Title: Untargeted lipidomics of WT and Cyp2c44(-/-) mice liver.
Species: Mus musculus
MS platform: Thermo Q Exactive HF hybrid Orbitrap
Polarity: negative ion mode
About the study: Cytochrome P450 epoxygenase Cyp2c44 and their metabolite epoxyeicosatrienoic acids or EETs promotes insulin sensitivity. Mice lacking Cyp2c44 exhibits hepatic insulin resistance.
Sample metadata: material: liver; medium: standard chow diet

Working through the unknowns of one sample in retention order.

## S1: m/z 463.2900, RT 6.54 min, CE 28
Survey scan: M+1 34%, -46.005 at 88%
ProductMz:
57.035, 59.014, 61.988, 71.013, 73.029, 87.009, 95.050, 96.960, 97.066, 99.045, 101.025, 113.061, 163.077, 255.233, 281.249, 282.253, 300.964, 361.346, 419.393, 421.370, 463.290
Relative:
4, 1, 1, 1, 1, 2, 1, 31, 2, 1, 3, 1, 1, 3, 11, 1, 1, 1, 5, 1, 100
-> Formula candidates: C27H43O4S- (score 0.53, explains 73%). If C27H43O4S-: assigned ions: 281.249 C18H33O2-, 255.233 C16H31O2-, 113.061 C6H9O2-, 101.025 C4H5O3-, 99.045 C5H7O2-, 97.066 C6H9O-, 96.960 HO4S-, 87.009 C3H3O3-, 59.014 C2H3O2-, 57.035 C3H5O-. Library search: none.

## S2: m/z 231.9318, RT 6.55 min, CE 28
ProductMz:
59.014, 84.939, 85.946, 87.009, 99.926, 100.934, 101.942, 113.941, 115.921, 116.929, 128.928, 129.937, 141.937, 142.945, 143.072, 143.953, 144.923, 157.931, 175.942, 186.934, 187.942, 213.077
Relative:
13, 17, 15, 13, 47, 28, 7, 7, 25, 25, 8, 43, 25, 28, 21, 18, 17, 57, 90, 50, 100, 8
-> Reads as inorganic or metal-containing ion. Estimated probability 0.80.

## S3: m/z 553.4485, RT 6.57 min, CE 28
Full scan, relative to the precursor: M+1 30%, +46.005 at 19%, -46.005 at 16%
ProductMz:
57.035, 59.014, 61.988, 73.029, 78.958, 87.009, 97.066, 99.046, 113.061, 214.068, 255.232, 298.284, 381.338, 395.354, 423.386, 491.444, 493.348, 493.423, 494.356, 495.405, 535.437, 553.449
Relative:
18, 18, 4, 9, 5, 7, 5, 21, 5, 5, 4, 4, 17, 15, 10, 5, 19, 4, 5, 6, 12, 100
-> Best ion formula, uncertain: C33H61O6-. Estimated probability 0.76.
Peak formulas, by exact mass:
553.449 precursor
535.437 C33H59O5- (loss of H2O)
495.405 C30H55O5- (loss of C3H6O)
423.386 C27H51O3-
395.354 C25H47O3-
381.338 C24H45O3-
113.061 C6H9O2-
99.046 C5H7O2-
97.066 C6H9O-
87.009 C3H3O3-
73.029 C3H5O2-
59.014 C2H3O2-
57.035 C3H5O-

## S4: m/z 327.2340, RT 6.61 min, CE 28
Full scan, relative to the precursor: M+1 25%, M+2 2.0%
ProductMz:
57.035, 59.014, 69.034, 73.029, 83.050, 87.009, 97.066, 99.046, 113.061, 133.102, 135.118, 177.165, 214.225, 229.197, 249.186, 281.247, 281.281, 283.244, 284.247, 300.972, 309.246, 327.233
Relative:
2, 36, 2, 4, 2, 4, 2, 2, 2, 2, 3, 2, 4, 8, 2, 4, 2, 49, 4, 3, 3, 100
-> Probably FA 22:6, C22H32O2, as [M-H]-. Estimated probability 0.71.
Peak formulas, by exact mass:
327.233 precursor
283.244 C21H31- (loss of CO2)
229.197 C17H25- (loss of C5H6O2)
135.118 C10H15-
73.029 C3H5O2-
59.014 C2H3O2-
57.035 C3H5O-

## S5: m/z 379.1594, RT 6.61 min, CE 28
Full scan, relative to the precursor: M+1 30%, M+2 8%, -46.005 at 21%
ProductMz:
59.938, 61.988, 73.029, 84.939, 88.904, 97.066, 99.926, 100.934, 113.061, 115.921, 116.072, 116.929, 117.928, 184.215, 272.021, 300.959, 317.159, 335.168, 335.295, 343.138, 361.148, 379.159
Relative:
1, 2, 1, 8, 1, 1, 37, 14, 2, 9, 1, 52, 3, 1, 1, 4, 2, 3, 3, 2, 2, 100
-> Reads as metal adduct ion. Estimated probability 0.55.

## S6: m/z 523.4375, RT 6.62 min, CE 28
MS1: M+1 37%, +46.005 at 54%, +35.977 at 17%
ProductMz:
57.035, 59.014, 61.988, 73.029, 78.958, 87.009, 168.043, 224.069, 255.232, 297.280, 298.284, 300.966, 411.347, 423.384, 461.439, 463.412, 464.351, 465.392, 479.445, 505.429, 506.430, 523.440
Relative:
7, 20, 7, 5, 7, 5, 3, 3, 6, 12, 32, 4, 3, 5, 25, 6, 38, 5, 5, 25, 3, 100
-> Composition C32H59O5-; not identified further.

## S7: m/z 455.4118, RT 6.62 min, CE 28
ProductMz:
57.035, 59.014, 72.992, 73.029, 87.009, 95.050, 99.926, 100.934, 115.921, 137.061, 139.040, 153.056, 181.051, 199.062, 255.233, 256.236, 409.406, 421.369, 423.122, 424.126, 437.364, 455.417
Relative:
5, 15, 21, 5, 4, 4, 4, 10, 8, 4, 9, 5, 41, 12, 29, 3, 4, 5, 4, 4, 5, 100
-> Low-mass fragments fit 153.056 C8H9O3-, 139.040 C7H7O3-, 95.050 C6H7O-, 87.009 C3H3O3-, 59.014 C2H3O2-, 57.035 C3H5O-. Formula: undetermined. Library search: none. The spectrum may be mixed.

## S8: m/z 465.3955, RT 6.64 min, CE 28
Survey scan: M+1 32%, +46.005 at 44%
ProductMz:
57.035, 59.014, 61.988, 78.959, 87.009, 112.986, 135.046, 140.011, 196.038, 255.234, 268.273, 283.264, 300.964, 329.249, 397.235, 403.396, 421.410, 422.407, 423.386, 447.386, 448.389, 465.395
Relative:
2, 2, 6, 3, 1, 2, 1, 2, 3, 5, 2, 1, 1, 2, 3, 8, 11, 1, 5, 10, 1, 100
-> Composition C29H53O4-; not identified further. Estimated probability 0.99.
Peak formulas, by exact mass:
465.395 precursor
447.386 C29H51O3- (loss of H2O)
423.386 C27H51O3- (loss of C2H2O)
403.396 C28H51O- (loss of CH2O3)
283.264 C18H35O2-
255.234 C16H31O2-
135.046 C8H7O2-
87.009 C3H3O3-
59.014 C2H3O2-
57.035 C3H5O-

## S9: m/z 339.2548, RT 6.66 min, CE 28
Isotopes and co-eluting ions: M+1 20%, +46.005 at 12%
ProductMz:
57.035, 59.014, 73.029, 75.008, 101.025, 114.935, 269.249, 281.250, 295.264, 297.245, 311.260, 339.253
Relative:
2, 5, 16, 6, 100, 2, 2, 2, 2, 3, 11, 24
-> Ion C20H35O4-, likely [M-H]- of C20H36O4; structure open. Estimated probability 0.89.
Peak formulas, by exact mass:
339.253 precursor
311.260 C19H35O3- (loss of CO)
101.025 C4H5O3-
75.008 C2H3O3-
73.029 C3H5O2-
59.014 C2H3O2-

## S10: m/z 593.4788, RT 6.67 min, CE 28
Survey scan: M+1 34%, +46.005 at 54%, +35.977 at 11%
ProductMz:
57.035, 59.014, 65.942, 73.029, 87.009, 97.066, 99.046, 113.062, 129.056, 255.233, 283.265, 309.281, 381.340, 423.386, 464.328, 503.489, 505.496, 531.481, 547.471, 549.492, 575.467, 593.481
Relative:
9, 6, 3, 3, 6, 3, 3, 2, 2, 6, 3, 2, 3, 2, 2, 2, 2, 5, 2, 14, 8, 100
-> Best ion formula, uncertain: C36H65O6-. Estimated probability 0.78.
Peak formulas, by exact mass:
593.481 precursor
575.467 C36H63O5- (loss of H2O)
531.481 C35H63O3- (loss of CH2O3)
423.386 C27H51O3-
309.281 C20H37O2-
283.265 C18H35O2-
255.233 C16H31O2-
129.056 C6H9O3-
113.062 C6H9O2-
99.046 C5H7O2-
97.066 C6H9O-
87.009 C3H3O3-
73.029 C3H5O2-
59.014 C2H3O2-
57.035 C3H5O-

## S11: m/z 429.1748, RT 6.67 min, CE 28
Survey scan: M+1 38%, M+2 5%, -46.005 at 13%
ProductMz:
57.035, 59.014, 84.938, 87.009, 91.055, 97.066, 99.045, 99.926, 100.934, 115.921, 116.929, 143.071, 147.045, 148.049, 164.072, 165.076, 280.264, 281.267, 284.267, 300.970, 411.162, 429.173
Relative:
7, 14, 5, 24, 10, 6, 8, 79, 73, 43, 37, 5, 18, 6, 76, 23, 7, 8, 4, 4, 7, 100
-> Low-mass fragments fit 99.045 C5H7O2-, 97.066 C6H9O-, 91.055 C7H7-, 87.009 C3H3O3-, 59.014 C2H3O2-, 57.035 C3H5O-. Formula: undetermined. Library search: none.

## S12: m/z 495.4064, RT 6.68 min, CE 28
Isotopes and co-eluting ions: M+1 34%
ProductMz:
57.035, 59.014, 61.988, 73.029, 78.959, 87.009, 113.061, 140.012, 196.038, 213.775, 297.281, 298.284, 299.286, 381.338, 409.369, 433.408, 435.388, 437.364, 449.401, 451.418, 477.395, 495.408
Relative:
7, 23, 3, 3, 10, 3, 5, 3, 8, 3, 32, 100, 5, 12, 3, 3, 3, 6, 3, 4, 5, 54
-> Best ion formula, uncertain: C30H55O5-.

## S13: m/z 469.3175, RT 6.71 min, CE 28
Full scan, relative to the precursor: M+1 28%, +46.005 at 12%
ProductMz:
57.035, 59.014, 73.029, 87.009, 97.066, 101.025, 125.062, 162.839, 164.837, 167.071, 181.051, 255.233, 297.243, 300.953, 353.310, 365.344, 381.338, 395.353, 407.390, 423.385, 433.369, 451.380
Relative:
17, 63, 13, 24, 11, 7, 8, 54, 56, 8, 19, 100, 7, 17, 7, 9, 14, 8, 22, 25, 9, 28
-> Best ion formula, uncertain: C26H45O7-. This ion alone may not settle the call. Estimated probability 0.81.
Peak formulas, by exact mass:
381.338 C24H45O3- (loss of C2O4)
297.243 C18H33O3-
255.233 C16H31O2-
181.051 C9H9O4-
167.071 C9H11O3-
125.062 C7H9O2-
101.025 C4H5O3-
97.066 C6H9O-
87.009 C3H3O3-
73.029 C3H5O2-
59.014 C2H3O2-
57.035 C3H5O-

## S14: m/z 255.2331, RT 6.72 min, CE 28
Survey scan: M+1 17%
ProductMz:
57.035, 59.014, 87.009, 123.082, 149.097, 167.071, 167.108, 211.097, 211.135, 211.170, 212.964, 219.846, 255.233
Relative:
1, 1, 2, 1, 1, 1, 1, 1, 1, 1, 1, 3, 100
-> Ion C16H31O2-, likely [M-H]- of C16H32O2; structure open.

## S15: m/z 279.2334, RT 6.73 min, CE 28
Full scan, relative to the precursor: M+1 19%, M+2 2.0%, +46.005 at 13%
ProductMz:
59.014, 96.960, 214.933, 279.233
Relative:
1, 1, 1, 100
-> Best ion formula, uncertain: C18H31O2-. This scan alone may not settle the call.

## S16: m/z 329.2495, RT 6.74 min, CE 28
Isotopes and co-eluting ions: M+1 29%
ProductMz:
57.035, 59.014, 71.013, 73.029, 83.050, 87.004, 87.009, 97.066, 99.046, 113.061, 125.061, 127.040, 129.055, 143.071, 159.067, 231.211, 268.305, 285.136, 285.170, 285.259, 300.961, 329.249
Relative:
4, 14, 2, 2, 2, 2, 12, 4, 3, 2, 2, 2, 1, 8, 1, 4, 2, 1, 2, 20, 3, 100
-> Tentatively the lipid FA 22:5 (C22H34O2, [M-H]-). Estimated probability 0.57.
Peak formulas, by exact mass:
329.249 precursor
285.259 C21H33- (loss of CO2)
125.061 C7H9O2-
113.061 C6H9O2-
99.046 C5H7O2-
97.066 C6H9O-
83.050 C5H7O-
73.029 C3H5O2-
71.013 C3H3O2-
59.014 C2H3O2-
57.035 C3H5O-

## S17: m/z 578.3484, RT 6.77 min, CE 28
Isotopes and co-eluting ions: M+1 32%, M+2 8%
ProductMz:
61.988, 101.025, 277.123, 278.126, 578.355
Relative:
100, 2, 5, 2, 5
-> Composition C28H53NO9P-; not identified further. Class: Glycerophospholipids. This scan alone may not settle the call. Estimated probability 0.95.
Peak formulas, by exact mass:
277.123 C19H17O2-

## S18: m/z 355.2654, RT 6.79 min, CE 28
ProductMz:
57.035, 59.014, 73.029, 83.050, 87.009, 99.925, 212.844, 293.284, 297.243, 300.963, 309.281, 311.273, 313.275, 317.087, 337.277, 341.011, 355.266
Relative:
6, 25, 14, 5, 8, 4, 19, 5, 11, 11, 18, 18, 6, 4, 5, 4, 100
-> Composition C24H35O2-; not identified further. This scan alone may not settle the call. The spectrum may be mixed.

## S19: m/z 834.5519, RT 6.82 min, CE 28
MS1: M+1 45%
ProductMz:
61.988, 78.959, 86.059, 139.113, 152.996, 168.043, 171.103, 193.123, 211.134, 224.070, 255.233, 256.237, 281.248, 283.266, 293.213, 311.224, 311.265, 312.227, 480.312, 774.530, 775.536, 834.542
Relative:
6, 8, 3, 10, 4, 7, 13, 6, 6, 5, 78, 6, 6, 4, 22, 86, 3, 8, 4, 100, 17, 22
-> Probably PC 34:2;O2, C42H80NO10P, as [M+HCOO]-. Estimated probability 0.90.
Peak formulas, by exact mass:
834.542 precursor
774.530 C41H77NO10P- (loss of C2H4O2)
480.312 C23H47NO7P-
311.224 C18H31O4-
293.213 C18H29O3-
281.248 C18H33O2-
255.233 C16H31O2-
224.070 C7H15NO5P-
211.134 C12H19O3-
193.123 C12H17O2-
171.103 C9H15O3-
168.043 C4H11NO4P-
152.996 C3H6O5P-
139.113 C9H15O-
78.959 O3P-

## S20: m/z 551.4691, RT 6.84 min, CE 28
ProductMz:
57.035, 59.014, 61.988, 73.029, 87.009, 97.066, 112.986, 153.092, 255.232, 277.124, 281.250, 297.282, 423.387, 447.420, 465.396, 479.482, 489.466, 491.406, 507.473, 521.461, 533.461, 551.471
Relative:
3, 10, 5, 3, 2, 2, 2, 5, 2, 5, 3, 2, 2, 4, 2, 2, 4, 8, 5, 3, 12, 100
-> Composition C34H63O5-; not identified further. The spectrum may be mixed.

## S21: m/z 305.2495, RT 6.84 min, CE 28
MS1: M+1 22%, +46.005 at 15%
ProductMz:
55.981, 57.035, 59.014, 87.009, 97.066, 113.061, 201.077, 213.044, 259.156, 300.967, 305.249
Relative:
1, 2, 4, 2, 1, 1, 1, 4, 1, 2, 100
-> Best ion formula, uncertain: C20H33O2-.

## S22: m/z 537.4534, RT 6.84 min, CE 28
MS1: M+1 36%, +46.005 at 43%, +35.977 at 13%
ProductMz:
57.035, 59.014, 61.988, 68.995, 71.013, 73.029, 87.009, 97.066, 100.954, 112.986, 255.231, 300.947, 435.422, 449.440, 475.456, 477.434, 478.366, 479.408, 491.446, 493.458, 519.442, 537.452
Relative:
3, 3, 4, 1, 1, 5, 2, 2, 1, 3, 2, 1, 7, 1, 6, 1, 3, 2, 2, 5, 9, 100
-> Composition C33H61O5-; not identified further. This scan alone may not settle the call. Estimated probability 0.94.
Peak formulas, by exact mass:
537.452 precursor
519.442 C33H59O4- (loss of H2O)
491.446 C32H59O3- (loss of CH2O2)
477.434 C31H57O3- (loss of C2H4O2)
435.422 C29H55O2-
97.066 C6H9O-
87.009 C3H3O3-
73.029 C3H5O2-
59.014 C2H3O2-
57.035 C3H5O-
